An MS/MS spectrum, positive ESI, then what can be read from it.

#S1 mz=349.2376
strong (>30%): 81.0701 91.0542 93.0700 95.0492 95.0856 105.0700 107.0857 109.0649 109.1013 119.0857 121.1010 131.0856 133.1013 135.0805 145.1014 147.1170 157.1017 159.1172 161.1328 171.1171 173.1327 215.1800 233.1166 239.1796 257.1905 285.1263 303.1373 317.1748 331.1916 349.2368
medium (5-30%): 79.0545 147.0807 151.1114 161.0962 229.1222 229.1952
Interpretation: Small ions: 173.1327 C13H17+, 171.1171 C13H15+, 161.1328 C12H17+, 159.1172 C12H15+, 157.1017 C12H13+, 147.1170 C11H15+, 145.1014 C11H13+, 133.1013 C10H13+, 131.0856 C10H11+, 121.1010 C9H13+, 119.0857 C9H11+, 109.1013 C8H13+, 109.0649 C7H9O+, 107.0857 C8H11+, 105.0700 C8H9+, 95.0856 C7H11+, 95.0492 C6H7O+, 93.0700 C7H9+, 91.0542 C7H7+, 81.0701 C6H9+, 79.0545 C6H7+. Commonly read as 91.0542 (benzyl or tropylium), though other structures fit. Elutes at 9.8 min.

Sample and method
Organism listed for the study: Pseudonitzschia
MS platform: Q-Exactive
Preparation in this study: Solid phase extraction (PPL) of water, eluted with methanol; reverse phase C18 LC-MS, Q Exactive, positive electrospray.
Sample: extract: unfiltered; material: coastal seawater dissolved organic matter; setting: coastal seawater site
Dataset: Pseudonitzschia Metabolomes
MassIVE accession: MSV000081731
